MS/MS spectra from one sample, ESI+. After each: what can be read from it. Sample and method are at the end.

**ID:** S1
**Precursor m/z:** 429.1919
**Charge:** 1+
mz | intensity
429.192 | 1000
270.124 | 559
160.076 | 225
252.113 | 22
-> Tentative composition C25H25N4O3+. Confidence 0.84. RT 7.0 min.
Fragment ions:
  m/z 160.076 C10H10NO+
  m/z 252.113 C15H14N3O+
  m/z 270.124 C15H16N3O2+
  m/z 429.192 C25H25N4O3+ (precursor)

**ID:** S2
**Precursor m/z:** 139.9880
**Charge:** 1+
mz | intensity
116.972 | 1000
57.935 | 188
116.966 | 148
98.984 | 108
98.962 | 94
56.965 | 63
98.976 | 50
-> Likely inorganic or metal-containing ion. Confidence 0.80. RT 7.1 min.

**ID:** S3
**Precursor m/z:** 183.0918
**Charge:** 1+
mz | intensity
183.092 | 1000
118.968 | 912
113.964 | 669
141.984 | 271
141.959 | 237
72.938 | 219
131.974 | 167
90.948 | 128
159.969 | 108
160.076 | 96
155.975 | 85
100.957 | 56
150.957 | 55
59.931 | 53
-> Tentative composition C12H11N2+. This spectrum alone may not be enough to confirm it. Much of the strong signal is not assigned to this ion. RT 7.1 min.

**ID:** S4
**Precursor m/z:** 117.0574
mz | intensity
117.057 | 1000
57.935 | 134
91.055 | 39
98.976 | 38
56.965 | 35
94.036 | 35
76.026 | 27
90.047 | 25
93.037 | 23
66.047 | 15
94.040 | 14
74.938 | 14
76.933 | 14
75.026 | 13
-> Neutral losses: HCN to 90.047. RT 7.1 min.

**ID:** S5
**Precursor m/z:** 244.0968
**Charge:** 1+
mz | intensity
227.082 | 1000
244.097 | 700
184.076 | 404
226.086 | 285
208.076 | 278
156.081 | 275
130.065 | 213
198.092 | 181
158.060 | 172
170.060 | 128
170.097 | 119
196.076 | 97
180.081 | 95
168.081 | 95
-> Neutral losses: H2O to 226.086, 2 H2O to 208.076, CH2O2 to 198.092, C2H4O2 to 184.076. By mass alone: 170.097 C12H12N+, 156.081 C11H10N+, 130.065 C9H8N+. RT 7.1 min.

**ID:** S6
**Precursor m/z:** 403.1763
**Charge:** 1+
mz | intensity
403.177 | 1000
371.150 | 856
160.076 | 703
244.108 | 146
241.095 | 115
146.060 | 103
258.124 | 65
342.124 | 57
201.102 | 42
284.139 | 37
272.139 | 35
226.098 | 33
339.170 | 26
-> Neutral losses: CH4O to 371.150. Candidate ion formulas, none certain: C23H23N4O3+ (83% of fragment height). Top candidate: [M+H]+ of C23H22N4O3. Assuming C23H23N4O3+: fragments: 371.150 C22H19N4O2+, 342.124 C21H16N3O2+, 284.139 C16H18N3O2+, 272.139 C15H18N3O2+, 258.124 C14H16N3O2+, 244.108 C13H14N3O2+, 201.102 C12H13N2O+, 160.076 C10H10NO+, 146.060 C9H8NO+. RT 7.1 min.

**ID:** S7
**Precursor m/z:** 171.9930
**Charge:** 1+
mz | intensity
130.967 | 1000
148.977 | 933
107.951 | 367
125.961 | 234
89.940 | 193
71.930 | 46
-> Likely inorganic or metal-containing ion. Confidence 0.80. RT 7.1 min.

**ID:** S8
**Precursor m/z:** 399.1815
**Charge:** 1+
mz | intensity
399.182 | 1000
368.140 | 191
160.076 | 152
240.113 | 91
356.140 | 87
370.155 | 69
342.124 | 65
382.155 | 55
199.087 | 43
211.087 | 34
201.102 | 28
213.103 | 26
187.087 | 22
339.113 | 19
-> C24H23N4O2+; most likely C24H22N4O2 as [M+H]+. No structure assigned. Confidence 0.70. RT 7.2 min.
Fragment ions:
  m/z 160.076 C10H10NO+
  m/z 187.087 C11H11N2O+
  m/z 199.087 C12H11N2O+
  m/z 201.102 C12H13N2O+
  m/z 211.087 C13H11N2O+
  m/z 213.103 C13H13N2O+
  m/z 240.113 C14H14N3O+
  m/z 339.113 C22H15N2O2+ (loss of C2H8N2)
  m/z 342.124 C21H16N3O2+ (loss of C3H7N)
  m/z 356.140 C22H18N3O2+ (loss of C2H5N)
  m/z 368.140 C23H18N3O2+ (loss of CH5N)
  m/z 370.155 C23H20N3O2+ (loss of CH3N)
  m/z 382.155 C24H20N3O2+ (loss of NH3)
  m/z 399.182 C24H23N4O2+ (precursor)

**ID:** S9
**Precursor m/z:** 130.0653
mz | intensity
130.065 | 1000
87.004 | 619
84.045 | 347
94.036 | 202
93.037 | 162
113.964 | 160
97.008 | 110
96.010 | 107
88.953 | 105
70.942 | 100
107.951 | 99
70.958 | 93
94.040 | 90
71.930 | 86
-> Tentative composition C9H8N+. May be an in-source fragment. Much of the strong signal is not assigned to this ion. RT 7.2 min.

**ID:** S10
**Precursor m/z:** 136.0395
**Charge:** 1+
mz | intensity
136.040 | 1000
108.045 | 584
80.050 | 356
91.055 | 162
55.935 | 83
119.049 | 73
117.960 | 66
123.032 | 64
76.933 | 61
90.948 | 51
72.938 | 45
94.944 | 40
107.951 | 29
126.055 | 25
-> [M+H-H2O]+ of C7H7NO3, probably 5-Aminosalicylic acid, Nc1ccc(O)c(C(=O)O)c1. Class: Benzene and substituted derivatives. Confidence 0.89. RT 7.2 min.
Candidates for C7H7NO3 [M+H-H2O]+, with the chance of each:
  0.89 5-Aminosalicylic acid, Nc1ccc(O)c(C(=O)O)c1
  0.11 not listed
Fragment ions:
  m/z 80.050 C5H6N+ (loss of C2O2)
  m/z 108.045 C6H6NO+ (loss of CO)
  m/z 123.032 C6H5NO2+•
  m/z 136.040 C7H6NO2+ (precursor)

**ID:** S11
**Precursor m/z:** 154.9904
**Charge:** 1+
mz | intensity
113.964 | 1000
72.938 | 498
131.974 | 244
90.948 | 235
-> Likely inorganic or metal-containing ion. Confidence 0.80. RT 7.2 min.

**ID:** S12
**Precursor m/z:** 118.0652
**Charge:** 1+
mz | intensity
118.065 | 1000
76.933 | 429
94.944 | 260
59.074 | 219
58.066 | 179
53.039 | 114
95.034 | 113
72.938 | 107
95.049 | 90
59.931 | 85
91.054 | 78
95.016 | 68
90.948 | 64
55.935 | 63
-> Composition C8H8N+; not identified further. RT 7.2 min.

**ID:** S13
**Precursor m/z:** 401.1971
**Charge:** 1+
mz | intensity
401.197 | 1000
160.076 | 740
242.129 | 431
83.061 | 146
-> C24H25N4O2+; most likely C24H24N4O2 as [M+H]+. No structure assigned. Confidence 0.72. RT 7.2 min.
Candidates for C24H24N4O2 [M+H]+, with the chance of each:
  0.13 COc1ccc2[nH]cc(CN3CCc4c(nc(-c5ccc(C)cc5)[nH]c4=O)C3)c2c1
  0.87 not listed
Fragment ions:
  m/z 83.061 C4H7N2+
  m/z 160.076 C10H10NO+
  m/z 242.129 C14H16N3O+
  m/z 401.197 C24H25N4O2+ (precursor)

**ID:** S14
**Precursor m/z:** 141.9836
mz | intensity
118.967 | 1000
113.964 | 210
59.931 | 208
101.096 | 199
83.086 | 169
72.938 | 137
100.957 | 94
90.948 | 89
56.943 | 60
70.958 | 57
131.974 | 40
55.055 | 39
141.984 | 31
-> Likely inorganic or metal-containing ion. Confidence 0.80. RT 7.2 min.

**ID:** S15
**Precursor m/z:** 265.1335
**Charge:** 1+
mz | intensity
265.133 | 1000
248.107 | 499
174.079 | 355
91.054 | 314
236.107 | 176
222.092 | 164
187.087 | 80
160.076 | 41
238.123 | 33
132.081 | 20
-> [M+H]+ of C17H16N2O; best candidate, uncertain: 1-phenyl-2,3,4,9-tetrahydro-1H-pyrido[3,4-b]indol-6-ol, Oc1ccc2[nH]c3c(c2c1)CCNC3c1ccccc1. Confidence 0.63. RT 7.3 min.
Candidates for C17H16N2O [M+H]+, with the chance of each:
  0.63 1-phenyl-2,3,4,9-tetrahydro-1H-pyrido[3,4-b]indol-6-ol, Oc1ccc2[nH]c3c(c2c1)CCNC3c1ccccc1
  0.12 Oc1ccc2[nH]cc3c2c1C(c1ccccc1)NCC3
  0.25 not listed
Fragment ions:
  m/z 91.054 C7H7+
  m/z 132.081 C9H10N+
  m/z 160.076 C10H10NO+
  m/z 174.079 C10H10N2O+•
  m/z 187.087 C11H11N2O+ (loss of C6H6)
  m/z 222.092 C15H12NO+ (loss of C2H5N)
  m/z 236.107 C16H14NO+ (loss of CH3N)
  m/z 238.123 C16H16NO+ (loss of HCN)
  m/z 248.107 C17H14NO+ (loss of NH3)
  m/z 265.133 C17H17N2O+ (precursor)

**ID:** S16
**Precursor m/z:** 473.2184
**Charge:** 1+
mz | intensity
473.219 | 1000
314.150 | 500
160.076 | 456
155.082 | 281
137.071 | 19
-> C27H29N4O4+; most likely C27H28N4O4 as [M+H]+. No structure assigned. Confidence 0.70. RT 7.3 min.
Candidates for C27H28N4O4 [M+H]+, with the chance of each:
  0.35 COc1ccc2[nH]c(CN3CCOc4ccccc4Oc4ncccc4C(=O)N(C)CC3)cc2c1
  0.03 Cc1cc(OC2CNC(C(=O)N3CC=C(c4ccccc4)C3)C(C(=O)NO)C2)c2ccccc2n1
  0.62 not listed
Fragment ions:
  m/z 155.082 C7H11N2O2+
  m/z 160.076 C10H10NO+
  m/z 314.150 C17H20N3O3+
  m/z 473.219 C27H29N4O4+ (precursor)

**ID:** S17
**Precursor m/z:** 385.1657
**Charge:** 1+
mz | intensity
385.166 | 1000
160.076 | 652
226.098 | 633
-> C23H21N4O2+; most likely C23H20N4O2 as [M+H]+. No structure assigned. Confidence 0.73. RT 7.3 min.
Candidates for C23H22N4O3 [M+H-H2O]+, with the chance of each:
  0.10 COc1ccc2cc(C#N)c(N3CCN(C(=O)c4ccccc4CO)CC3)nc2c1 (in silico)
  0.90 not listed
Fragment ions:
  m/z 160.076 C10H10NO+
  m/z 226.098 C13H12N3O+
  m/z 385.166 C23H21N4O2+ (precursor)

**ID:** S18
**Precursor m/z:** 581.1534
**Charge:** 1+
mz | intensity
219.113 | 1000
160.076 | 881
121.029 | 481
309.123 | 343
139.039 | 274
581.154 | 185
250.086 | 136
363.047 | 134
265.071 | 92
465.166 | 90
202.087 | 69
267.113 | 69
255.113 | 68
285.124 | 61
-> By mass alone: 139.039 C7H7O3+. RT 7.3 min.

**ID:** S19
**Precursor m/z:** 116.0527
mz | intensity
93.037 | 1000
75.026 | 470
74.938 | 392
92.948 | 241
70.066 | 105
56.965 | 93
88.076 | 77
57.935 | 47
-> Tentative composition C5H10NS+. This spectrum alone may not be enough to confirm it. Much of the strong signal is not assigned to this ion. RT 7.3 min.

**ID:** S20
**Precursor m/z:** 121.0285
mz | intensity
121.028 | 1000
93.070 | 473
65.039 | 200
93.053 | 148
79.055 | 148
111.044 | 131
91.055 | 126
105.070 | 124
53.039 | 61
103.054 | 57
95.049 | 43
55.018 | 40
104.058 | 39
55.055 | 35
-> Composition C7H5O2+; not identified further. RT 7.3 min.

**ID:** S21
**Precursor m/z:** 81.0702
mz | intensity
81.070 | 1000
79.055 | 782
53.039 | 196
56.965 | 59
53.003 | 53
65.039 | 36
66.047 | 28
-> Composition C6H9+; not identified further. RT 7.3 min.

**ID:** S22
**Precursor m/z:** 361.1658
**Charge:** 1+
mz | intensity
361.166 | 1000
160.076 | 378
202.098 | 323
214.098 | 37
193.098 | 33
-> C21H21N4O2+; most likely C21H20N4O2 as [M+H]+. No structure assigned. Confidence 0.74. RT 7.3 min.
Candidates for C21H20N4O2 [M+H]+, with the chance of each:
  0.13 COc1ccc2[nH]cc(CN3CCc4cnc(-c5ccco5)nc4C3)c2c1
  0.09 Cn1cc2c3c1C(=O)C(NCCc1c[nH]c4ccc(O)cc14)=CC3=NCC2
  0.03 COc1ccc2[nH]cc(CN3CCc4nc(-c5ccco5)ncc4C3)c2c1
  0.75 not listed
Fragment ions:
  m/z 160.076 C10H10NO+
  m/z 193.098 C10H13N2O2+
  m/z 202.098 C11H12N3O+
  m/z 214.098 C12H12N3O+
  m/z 361.166 C21H21N4O2+ (precursor)

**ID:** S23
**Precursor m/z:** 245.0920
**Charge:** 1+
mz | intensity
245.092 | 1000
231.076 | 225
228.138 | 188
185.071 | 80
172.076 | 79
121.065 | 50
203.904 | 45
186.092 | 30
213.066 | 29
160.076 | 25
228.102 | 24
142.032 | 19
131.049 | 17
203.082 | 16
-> C13H13N2O3+; most likely C13H12N2O3 as [M+H]+. No structure assigned. Confidence 0.86. RT 7.4 min.
Fragment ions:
  m/z 121.065 C8H9O+
  m/z 131.049 C9H7O+
  m/z 160.076 C10H10NO+ (loss of C3H3NO2)
  m/z 172.076 C11H10NO+ (loss of C2H3NO2)
  m/z 185.071 C11H9N2O+ (loss of C2H4O2)
  m/z 186.092 C12H12NO+ (loss of CHNO2)
  m/z 203.082 C11H11N2O2+ (loss of C2H2O)
  m/z 213.066 C12H9N2O2+ (loss of CH4O)
  m/z 231.076 C12H11N2O3+ (loss of CH2)
  m/z 245.092 C13H13N2O3+ (precursor)

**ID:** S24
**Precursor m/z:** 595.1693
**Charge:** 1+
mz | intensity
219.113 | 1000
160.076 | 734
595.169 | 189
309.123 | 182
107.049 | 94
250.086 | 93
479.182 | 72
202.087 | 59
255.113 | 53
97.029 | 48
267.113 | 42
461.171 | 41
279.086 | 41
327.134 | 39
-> By mass alone: 107.049 C7H7O+. Candidate ion formulas, none certain: C33H27N2O9+ (95% of fragment height). RT 7.4 min.

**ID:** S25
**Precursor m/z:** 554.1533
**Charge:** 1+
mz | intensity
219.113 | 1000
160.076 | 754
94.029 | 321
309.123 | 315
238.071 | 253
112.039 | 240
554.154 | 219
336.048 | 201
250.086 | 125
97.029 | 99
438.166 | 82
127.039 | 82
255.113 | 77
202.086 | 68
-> By mass alone: 127.039 C6H7O3+, 112.039 C5H6NO2+, 97.029 C5H5O2+, 94.029 C5H4NO+. Candidate ion formulas, none certain: C28H25N3NaO8+ (100% of fragment height). RT 7.4 min.

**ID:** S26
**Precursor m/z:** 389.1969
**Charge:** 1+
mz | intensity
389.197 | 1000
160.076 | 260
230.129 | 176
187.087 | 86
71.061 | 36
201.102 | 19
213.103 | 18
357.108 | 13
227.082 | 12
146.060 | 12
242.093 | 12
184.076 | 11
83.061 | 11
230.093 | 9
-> Candidate ion formulas, none certain: C23H25N4O2+ (95% of fragment height). Top candidate: [M+H]+ of C23H24N4O2. Assuming C23H25N4O2+: main product ions: 242.093 C13H12N3O2+, 230.129 C13H16N3O+, 227.082 C13H11N2O2+, 213.103 C13H13N2O+, 201.102 C12H13N2O+, 187.087 C11H11N2O+, 184.076 C12H10NO+, 160.076 C10H10NO+, 146.060 C9H8NO+, 83.061 C4H7N2+, 71.061 C3H7N2+. RT 7.4 min.

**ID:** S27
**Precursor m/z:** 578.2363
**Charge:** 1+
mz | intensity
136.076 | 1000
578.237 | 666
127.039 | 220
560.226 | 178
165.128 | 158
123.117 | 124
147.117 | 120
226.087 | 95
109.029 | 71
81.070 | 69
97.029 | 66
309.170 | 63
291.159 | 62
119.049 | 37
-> Neutral losses: H2O to 560.226. Candidate ion formulas, none certain: C25H41NO12P+ (100% of fragment height); C30H37NNaO9+ (100% of fragment height). Assuming C25H41NO12P+: fragments: 560.226 C25H39NO11P+, 309.170 C17H25O5+, 291.159 C17H23O4+, 226.087 C14H12NO2+, 165.128 C11H17O+, 147.117 C11H15+, 136.076 C8H10NO+, 127.039 C6H7O3+, 123.117 C9H15+, 109.029 C6H5O2+, 97.029 C5H5O2+, 81.070 C6H9+. RT 7.5 min.

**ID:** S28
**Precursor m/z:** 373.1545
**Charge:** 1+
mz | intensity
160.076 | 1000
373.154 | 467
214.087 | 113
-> C23H21N2O3+; most likely C23H20N2O3 as [M+H]+. No structure assigned. Confidence 0.83. RT 7.5 min.
Candidates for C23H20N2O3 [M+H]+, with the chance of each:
  0.18 2-(5-methoxy-1H-indol-3-yl)-N-(4-phenoxyphenyl)acetamide, COc1ccc2[nH]cc(CC(=O)Nc3ccc(Oc4ccccc4)cc3)c2c1
  0.08 2-(3-oxo-1H-isoindol-2-yl)-N-(4-phenoxyphenyl)propanamide, CC(C(=O)Nc1ccc(Oc2ccccc2)cc1)N1Cc2ccccc2C1=O
  0.06 2-(5-methoxy-1H-indol-3-yl)-N-(2-phenoxyphenyl)acetamide, COc1ccc2[nH]cc(CC(=O)Nc3ccccc3Oc3ccccc3)c2c1
  0.68 not listed
Fragment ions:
  m/z 160.076 C10H10NO+
  m/z 214.087 C13H12NO2+
  m/z 373.154 C23H21N2O3+ (precursor)

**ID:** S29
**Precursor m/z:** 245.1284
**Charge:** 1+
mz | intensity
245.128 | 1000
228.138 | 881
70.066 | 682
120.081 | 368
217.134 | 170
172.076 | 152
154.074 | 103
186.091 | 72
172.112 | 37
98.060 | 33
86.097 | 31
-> Composition C14H17N2O2+; not identified further. Class: Carboxylic acids and derivatives. Confidence 1.00. RT 7.5 min.
Fragment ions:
  m/z 70.066 C4H8N+
  m/z 120.081 C8H10N+
  m/z 154.074 C7H10N2O2+•
  m/z 172.076 C11H10NO+ (loss of C3H7NO)
  m/z 172.112 C12H14N+ (loss of C2H3NO2)
  m/z 186.091 C12H12NO+ (loss of C2H5NO)
  m/z 217.134 C13H17N2O+ (loss of CO)
  m/z 245.128 C14H17N2O2+ (precursor)

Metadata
Organism or sample type: Caenorhabditis elegans
Acquired on: Q Exactive HF
Strain: N2 (wild type)
Genotype: wild type
Material: worm body (endo-metabolome)
Method: positive mode, MS2 top10
Data set: Serotonin biosynthesis and metabolism in C. elegans
Keywords: metabolomics, C. elegans, serotonin, tryptophan hydroxylase, phenylalanine hydroxylase, biosynthesis
Accession: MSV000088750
